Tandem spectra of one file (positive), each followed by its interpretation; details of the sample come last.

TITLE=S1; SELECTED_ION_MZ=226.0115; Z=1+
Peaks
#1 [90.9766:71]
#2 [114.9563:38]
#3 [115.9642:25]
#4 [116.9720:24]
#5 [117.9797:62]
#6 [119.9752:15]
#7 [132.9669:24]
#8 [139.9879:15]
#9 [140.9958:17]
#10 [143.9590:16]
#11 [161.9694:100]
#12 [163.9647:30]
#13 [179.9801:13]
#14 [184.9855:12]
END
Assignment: Reads as inorganic or metal-containing ion. Retention 6.7 min.

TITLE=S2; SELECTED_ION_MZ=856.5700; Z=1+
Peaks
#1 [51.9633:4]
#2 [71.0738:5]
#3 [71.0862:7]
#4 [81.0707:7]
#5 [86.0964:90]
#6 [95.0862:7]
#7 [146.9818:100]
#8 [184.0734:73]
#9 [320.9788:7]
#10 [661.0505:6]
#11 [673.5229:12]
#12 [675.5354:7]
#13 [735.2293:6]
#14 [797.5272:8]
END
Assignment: Unknown. Retention 6.4 min.

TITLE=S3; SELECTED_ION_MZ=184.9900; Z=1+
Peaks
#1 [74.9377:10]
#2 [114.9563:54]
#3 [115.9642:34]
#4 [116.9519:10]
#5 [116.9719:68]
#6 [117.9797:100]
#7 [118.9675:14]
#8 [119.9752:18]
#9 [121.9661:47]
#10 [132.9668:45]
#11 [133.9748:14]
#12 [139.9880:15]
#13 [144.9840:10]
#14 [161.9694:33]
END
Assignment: Reads as inorganic or metal-containing ion. Retention 6.5 min.

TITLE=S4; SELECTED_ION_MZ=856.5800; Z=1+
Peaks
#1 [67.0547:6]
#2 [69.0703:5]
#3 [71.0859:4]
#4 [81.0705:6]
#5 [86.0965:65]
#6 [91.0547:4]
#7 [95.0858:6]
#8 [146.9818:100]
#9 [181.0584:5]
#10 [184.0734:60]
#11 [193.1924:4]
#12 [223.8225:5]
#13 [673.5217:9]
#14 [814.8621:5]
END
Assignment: A weak lead: PC 40:6, C48H84NO8P, [M+Na]+. Retention 6.6 min.
Peak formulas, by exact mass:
- m/z 67.0547 C5H7+
- m/z 69.0703 C5H9+
- m/z 71.0859 C5H11+
- m/z 81.0705 C6H9+
- m/z 86.0965 C5H12N+
- m/z 91.0547 C7H7+
- m/z 95.0858 C7H11+
- m/z 146.9818 C2H5NaO4P+
- m/z 673.5217 C45H69O4+

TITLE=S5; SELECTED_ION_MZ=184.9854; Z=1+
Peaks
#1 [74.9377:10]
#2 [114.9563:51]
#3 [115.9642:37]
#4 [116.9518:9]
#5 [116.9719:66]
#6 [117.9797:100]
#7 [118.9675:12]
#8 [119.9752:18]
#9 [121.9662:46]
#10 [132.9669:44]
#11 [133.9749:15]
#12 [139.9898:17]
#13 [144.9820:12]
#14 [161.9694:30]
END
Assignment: Reads as inorganic or metal-containing ion. Retention 6.7 min.

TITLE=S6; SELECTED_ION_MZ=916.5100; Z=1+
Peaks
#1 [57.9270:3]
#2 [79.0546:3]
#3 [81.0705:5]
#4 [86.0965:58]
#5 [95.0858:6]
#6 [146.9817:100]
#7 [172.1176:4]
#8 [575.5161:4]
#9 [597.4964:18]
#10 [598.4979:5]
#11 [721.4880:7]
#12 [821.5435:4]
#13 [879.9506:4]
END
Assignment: No annotation. Retention 6.7 min.

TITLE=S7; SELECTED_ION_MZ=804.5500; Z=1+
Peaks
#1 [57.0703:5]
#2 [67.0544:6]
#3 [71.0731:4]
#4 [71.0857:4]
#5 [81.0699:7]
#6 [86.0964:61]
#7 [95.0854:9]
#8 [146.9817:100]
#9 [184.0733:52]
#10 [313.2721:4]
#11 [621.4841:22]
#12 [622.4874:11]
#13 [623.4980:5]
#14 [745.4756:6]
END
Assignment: Likely formula C44H80NO8P ([M+Na]+, ion C44H80NNaO8P+). Retention 6.6 min.
Peak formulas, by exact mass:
- m/z 57.0703 C4H9+
- m/z 67.0544 C5H7+
- m/z 71.0857 C5H11+
- m/z 81.0699 C6H9+
- m/z 86.0964 C5H12N+
- m/z 95.0854 C7H11+
- m/z 146.9817 C2H5NaO4P+
- m/z 313.2721 C19H37O3+
- m/z 745.4756 C41H71NaO8P+ (loss of C3H9N)

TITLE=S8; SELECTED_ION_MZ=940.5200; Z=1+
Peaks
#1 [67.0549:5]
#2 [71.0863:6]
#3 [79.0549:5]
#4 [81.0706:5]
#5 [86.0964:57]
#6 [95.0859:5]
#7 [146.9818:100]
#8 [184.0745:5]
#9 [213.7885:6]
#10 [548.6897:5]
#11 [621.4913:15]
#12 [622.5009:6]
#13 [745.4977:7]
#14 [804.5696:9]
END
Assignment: No annotation. Retention 6.7 min.

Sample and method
MS platform: Q Exactive
This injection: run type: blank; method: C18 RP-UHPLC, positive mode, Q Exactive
Dataset: ONR HumanStudy
Accession: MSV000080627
